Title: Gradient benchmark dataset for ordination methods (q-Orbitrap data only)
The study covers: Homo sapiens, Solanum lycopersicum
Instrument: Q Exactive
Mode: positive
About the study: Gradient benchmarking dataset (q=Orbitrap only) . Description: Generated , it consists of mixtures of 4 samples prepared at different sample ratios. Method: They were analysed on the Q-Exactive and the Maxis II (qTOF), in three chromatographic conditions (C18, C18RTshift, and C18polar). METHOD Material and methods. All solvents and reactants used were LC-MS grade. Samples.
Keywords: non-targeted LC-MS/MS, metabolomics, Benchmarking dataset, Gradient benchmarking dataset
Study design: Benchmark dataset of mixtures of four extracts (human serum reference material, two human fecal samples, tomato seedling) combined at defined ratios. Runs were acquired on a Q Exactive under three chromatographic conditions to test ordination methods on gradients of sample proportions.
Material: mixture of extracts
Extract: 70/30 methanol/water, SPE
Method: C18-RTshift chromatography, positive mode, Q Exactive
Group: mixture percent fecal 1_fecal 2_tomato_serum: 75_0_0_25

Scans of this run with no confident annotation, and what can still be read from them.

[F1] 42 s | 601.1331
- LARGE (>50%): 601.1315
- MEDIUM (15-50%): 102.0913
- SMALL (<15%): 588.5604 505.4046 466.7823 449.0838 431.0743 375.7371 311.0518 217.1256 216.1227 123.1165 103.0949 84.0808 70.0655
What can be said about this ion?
Small ions: 102.0913 C5H12NO+, 84.0808 C5H10N+, 70.0655 C4H8N+. Commonly read as 84.0808 (lysine or pipecolate immonium), though other structures fit.

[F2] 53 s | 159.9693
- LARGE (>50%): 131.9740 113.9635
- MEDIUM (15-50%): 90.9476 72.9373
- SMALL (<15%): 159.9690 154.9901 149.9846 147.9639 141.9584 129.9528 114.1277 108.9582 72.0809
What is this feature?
Likely inorganic or metal-containing ion. Estimated probability 0.80.

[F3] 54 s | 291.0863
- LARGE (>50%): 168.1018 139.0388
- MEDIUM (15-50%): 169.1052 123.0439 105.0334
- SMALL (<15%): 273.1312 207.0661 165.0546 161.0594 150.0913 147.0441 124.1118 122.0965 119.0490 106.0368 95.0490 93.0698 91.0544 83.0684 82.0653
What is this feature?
Ion formula C15H15O6+; adduct and structure open.
